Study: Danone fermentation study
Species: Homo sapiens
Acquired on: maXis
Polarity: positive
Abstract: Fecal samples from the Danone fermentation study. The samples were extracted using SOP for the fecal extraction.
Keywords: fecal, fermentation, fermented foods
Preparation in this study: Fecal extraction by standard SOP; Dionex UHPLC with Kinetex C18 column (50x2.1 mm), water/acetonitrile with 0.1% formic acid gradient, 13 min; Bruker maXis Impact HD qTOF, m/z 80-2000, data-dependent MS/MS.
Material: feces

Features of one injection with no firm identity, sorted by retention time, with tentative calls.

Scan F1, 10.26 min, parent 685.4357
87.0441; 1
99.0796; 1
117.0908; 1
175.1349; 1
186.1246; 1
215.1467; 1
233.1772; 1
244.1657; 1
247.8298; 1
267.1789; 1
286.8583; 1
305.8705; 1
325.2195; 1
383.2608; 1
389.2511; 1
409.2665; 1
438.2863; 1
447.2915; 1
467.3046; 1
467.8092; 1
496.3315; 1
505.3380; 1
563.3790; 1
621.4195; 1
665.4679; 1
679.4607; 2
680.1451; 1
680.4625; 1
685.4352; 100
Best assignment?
Ion formula probably C42H63NaO4P+. This ion alone may not settle the call.

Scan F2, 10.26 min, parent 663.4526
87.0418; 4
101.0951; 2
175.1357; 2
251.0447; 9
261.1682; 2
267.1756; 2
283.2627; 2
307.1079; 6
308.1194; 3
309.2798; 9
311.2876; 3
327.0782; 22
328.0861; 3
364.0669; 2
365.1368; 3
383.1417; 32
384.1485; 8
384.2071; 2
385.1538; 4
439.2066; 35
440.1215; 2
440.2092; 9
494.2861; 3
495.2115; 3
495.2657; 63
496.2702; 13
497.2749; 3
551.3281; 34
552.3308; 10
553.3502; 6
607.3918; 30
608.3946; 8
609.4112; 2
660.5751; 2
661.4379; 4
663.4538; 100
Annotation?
[M+H]+ of C42H63O4P, probably Tris(2,4-di-tert-butylphenyl)phosphate, CC(C)(C)c1ccc(OP(=O)(Oc2ccc(C(C)(C)C)cc2C(C)(C)C)Oc2ccc(C(C)(C)C)cc2C(C)(C)C)c(C(C)(C)C)c1. Likely class: Organic phosphoric acids and derivatives. Confidence 0.80.
Assigned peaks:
307.1079 C16H20O4P+
383.1417 C22H24O4P+
384.1485 C22H25O4P+•
385.1538 C22H26O4P+
495.2657 C30H40O4P+ (C12H24 lost)
551.3281 C34H48O4P+ (C8H16 lost)
607.3918 C38H56O4P+ (C4H8 lost)
663.4538 C42H64O4P+ precursor
Possible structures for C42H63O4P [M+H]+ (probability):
Tris(2,4-di-tert-butylphenyl)phosphate, CC(C)(C)c1ccc(OP(=O)(Oc2ccc(C(C)(C)C)cc2C(C)(C)C)Oc2ccc(C(C)(C)C)cc2C(C)(C)C)c(C(C)(C)C)c1: 80%
not listed: 20%

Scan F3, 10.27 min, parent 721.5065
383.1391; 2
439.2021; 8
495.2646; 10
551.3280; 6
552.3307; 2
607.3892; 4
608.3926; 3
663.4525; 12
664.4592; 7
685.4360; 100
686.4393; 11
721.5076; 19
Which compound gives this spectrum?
Ion formula probably C44H70N2O4P+. This ion alone may not settle the call. Much of the strong signal is not assigned to this ion.

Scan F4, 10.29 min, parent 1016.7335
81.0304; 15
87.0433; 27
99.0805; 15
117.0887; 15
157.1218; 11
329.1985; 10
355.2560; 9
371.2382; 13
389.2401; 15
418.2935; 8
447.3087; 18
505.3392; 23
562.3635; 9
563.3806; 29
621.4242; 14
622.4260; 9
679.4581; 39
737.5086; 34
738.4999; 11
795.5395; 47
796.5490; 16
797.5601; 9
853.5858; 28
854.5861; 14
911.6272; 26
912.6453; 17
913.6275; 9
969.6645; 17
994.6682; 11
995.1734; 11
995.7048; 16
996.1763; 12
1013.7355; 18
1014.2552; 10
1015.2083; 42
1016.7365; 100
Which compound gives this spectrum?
By mass alone: 99.0805 C6H11O+, 87.0433 C4H7O2+. Formula: undetermined. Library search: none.

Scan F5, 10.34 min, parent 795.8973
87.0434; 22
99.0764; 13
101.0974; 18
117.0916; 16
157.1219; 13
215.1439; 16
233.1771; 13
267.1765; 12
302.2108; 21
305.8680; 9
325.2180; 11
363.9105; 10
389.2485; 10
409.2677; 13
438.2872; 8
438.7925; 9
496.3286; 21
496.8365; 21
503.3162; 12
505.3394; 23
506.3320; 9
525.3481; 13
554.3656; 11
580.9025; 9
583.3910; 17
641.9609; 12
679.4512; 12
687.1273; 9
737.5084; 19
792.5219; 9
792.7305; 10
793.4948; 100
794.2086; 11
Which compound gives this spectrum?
By mass alone: 117.0916 C6H13O2+, 87.0434 C4H7O2+. Formula: undetermined. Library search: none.

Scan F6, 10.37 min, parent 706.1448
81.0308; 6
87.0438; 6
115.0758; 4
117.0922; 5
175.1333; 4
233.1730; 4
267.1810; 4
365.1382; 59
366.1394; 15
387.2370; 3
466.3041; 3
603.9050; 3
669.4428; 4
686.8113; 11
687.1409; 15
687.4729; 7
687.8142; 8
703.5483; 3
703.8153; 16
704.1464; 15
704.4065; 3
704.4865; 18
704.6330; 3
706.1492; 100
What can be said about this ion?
By mass alone: 115.0758 C6H11O2+, 87.0438 C4H7O2+. Formula: undetermined. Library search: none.

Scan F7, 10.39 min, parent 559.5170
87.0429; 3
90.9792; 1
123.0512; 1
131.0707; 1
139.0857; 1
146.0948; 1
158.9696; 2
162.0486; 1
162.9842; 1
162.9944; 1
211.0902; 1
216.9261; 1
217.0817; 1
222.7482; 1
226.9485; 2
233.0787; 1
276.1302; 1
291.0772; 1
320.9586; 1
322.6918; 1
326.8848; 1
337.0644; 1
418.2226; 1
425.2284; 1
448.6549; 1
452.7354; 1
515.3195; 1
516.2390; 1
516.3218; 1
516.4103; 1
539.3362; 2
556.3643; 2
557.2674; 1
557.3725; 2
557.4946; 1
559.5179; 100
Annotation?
The ion is C34H68N2NaO2+. This ion alone may not settle the call.

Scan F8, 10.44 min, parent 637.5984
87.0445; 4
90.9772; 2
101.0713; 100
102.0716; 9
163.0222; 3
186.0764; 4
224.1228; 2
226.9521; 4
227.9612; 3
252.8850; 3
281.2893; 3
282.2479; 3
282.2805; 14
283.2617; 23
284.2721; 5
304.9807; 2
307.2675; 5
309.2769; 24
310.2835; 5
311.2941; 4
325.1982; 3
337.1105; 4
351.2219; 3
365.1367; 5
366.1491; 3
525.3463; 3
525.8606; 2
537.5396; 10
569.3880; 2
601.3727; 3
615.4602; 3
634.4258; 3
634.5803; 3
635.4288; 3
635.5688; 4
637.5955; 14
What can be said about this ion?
Likely inorganic or metal-containing ion. A better scan would help confirm this. Confidence 0.76.

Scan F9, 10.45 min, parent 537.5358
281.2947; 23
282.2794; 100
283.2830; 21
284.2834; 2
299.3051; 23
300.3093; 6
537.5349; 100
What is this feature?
[M+H]+ of C34H68N2O2; a weak lead is N-[2-(hexadecanoylamino)ethyl]hexadecanamide, CCCCCCCCCCCCCCCC(=O)NCCNC(=O)CCCCCCCCCCCCCCC or something close to it. Likely class: Fatty Acyls. Confidence 0.68.
Assigned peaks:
281.2947 C18H37N2+
282.2794 C18H36NO+
299.3051 C18H39N2O+
537.5349 C34H69N2O2+ precursor
Possible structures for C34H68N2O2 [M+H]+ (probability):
N-[2-(hexadecanoylamino)ethyl]hexadecanamide, CCCCCCCCCCCCCCCC(=O)NCCNC(=O)CCCCCCCCCCCCCCC: 68%
not listed: 32%

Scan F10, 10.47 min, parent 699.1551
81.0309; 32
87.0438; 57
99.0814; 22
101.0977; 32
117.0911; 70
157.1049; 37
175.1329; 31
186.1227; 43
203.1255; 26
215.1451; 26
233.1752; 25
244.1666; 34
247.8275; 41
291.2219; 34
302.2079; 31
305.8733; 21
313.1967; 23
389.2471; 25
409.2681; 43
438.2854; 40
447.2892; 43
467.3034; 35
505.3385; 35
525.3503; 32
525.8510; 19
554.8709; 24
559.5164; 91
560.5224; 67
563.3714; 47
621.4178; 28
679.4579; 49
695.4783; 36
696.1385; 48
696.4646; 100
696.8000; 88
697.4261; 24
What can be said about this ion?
By mass alone: 117.0911 C6H13O2+, 87.0438 C4H7O2+. Formula: undetermined. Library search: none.

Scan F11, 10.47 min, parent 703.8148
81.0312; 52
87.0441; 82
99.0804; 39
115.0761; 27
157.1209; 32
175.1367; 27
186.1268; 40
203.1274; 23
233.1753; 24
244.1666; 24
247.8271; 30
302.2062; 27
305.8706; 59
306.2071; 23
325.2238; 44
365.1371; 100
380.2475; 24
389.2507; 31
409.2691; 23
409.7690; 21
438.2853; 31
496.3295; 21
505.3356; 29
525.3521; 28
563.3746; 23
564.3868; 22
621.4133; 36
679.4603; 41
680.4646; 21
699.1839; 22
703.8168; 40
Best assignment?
By mass alone: 115.0761 C6H11O2+, 99.0804 C6H11O+, 87.0441 C4H7O2+. Formula: undetermined. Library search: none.

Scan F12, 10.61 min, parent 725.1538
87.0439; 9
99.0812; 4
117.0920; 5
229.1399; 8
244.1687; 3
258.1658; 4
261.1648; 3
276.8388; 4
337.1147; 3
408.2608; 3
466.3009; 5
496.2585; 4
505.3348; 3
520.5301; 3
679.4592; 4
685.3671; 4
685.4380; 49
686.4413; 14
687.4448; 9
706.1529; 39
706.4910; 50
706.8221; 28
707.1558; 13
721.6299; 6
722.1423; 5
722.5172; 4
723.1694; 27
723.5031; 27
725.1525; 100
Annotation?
By mass alone: 99.0812 C6H11O+, 87.0439 C4H7O2+. Formula: undetermined. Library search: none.

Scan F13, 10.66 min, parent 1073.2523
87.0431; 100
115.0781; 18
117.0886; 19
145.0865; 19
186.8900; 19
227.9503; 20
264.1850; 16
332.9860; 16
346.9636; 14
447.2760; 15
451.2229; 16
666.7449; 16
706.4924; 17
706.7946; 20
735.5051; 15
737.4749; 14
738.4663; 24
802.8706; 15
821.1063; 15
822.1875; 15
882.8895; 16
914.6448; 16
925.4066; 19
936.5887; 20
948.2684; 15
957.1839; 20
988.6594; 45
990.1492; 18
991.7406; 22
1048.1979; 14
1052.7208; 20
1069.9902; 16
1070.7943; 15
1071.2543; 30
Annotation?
By mass alone: 145.0865 C7H13O3+, 87.0431 C4H7O2+. Formula: undetermined. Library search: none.

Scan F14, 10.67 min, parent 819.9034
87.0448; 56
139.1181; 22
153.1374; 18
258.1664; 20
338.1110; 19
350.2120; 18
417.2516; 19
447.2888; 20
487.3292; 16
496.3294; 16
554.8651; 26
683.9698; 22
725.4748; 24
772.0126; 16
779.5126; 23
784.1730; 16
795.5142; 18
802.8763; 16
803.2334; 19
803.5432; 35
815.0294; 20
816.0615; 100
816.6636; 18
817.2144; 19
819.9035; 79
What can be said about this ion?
Precursor loses NH3 to 802.8763. By mass alone: 87.0448 C4H7O2+. Formula: undetermined. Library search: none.

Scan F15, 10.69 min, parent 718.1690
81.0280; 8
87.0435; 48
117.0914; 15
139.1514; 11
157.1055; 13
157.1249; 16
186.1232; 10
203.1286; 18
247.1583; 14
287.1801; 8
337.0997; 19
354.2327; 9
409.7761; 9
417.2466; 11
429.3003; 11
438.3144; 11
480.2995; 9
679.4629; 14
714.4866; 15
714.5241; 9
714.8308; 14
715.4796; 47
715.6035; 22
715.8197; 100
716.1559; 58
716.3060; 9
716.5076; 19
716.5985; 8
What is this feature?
By mass alone: 117.0914 C6H13O2+, 87.0435 C4H7O2+. Formula: undetermined. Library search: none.

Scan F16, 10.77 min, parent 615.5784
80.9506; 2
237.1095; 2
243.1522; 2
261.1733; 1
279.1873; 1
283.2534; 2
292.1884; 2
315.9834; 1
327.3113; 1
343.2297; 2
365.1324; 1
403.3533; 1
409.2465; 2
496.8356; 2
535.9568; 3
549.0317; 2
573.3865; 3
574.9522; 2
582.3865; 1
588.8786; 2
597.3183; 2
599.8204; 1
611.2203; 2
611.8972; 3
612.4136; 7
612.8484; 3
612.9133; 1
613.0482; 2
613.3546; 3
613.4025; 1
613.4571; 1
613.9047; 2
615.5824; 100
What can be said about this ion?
Ion formula probably C38H76N2NaO2+. This ion alone may not settle the call.
